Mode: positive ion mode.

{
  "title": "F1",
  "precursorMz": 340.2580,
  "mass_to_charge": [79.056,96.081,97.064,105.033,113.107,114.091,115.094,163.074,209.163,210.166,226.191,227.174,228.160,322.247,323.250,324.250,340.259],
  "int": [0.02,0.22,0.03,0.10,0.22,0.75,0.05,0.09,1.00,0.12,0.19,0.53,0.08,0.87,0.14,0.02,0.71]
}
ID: Neutral losses: H2O to 322.247. The ion is C18H34N3O3+. Class: Lactams. Retention 164 s.

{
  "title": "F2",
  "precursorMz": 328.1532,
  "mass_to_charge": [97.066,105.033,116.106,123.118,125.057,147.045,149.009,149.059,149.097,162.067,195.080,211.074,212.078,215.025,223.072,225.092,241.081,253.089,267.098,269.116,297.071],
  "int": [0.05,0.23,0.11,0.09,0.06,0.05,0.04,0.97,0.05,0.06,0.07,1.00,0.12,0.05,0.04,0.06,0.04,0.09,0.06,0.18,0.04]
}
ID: Main product ions: 211.074 C14H11O2+, 149.059 C9H9O2+. Ion formula probably C19H22NO4+. Retention 176 s.

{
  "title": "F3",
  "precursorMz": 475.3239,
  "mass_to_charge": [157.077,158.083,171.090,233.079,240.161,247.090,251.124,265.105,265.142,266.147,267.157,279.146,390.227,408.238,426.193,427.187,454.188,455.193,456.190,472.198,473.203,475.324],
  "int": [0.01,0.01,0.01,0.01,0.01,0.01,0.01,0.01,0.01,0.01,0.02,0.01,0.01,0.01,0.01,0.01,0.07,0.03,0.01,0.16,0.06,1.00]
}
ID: The ion is C24H44N4NaO4+. This ion alone may not settle the call. Retention 194 s.

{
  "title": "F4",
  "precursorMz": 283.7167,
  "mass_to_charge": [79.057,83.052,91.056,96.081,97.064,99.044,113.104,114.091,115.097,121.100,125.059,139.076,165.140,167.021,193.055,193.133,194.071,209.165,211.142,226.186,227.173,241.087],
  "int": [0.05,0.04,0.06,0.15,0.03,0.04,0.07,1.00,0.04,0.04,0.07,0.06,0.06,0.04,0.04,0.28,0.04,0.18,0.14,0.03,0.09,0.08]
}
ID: Not annotated. Retention 208 s.

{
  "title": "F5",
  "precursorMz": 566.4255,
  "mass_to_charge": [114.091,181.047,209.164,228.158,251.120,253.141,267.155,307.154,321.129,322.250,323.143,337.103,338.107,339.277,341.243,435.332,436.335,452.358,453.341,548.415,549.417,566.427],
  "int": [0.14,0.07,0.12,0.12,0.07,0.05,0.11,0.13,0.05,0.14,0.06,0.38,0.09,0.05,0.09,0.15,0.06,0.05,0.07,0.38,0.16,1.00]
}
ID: Neutral losses: H2O to 548.415. Retention 208 s.

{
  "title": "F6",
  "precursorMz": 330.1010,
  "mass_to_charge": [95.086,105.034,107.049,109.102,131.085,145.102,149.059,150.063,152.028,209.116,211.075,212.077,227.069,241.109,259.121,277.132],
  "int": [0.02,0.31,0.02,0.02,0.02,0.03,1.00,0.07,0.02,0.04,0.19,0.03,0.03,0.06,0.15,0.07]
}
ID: No annotation. Retention 264 s.

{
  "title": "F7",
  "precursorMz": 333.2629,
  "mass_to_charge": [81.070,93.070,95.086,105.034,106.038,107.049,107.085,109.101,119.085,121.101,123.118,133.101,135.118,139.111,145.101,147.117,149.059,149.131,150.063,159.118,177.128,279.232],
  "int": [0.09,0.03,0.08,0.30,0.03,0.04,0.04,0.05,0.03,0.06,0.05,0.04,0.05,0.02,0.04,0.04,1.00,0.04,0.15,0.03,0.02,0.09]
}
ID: Fragment formulas: 279.232 C18H31O2+, 105.034 C7H5O+, 81.070 C6H9+. C18H37O5+; most likely C18H36O5 as [M+H]+. No structure assigned. Retention 292 s.

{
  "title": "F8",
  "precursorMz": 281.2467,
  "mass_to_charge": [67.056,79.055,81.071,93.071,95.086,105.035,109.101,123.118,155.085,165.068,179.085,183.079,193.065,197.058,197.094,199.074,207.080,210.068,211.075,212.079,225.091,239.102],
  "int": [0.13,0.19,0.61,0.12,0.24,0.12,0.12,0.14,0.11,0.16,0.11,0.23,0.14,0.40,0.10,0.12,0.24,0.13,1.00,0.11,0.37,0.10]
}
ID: The ion is C18H33O2+. This ion alone may not settle the call. Some main peaks are unassigned, so the spectrum may be mixed. Retention 303 s.

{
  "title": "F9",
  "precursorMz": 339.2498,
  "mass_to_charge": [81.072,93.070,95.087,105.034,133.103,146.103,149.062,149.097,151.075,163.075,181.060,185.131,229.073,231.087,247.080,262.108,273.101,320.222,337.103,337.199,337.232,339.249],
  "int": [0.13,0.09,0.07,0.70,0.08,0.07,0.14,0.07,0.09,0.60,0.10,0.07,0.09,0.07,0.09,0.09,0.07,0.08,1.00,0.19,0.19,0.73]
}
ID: Assigned ions: 149.097 C10H13O+, 95.087 C7H11+, 93.070 C7H9+. Ion formula probably C18H36NaO4+. Retention 304 s.

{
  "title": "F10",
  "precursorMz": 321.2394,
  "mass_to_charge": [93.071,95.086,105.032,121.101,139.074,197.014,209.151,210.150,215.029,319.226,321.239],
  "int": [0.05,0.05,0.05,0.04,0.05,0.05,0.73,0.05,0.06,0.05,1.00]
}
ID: Fragments: 209.151 C11H22NaO2+, 139.074 C6H12NaO2+, 121.101 C9H13+, 95.086 C7H11+, 93.071 C7H9+. Ion formula probably C18H34NaO3+. Retention 333 s.
Structure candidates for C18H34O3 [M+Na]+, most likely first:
  FA 18:1+1O, CCCCCCCCC1OC1CCCCCCCC(=O)O (0.15)
  none of these (0.85)

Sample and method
Organism: Homo sapiens
Mass spectrometer: maXis
Preparation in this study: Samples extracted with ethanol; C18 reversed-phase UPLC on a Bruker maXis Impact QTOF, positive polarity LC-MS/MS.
This injection: method: C18 RP-UPLC maXis Impact positive mode; material: feces; clinical group: healthy late preterm infant
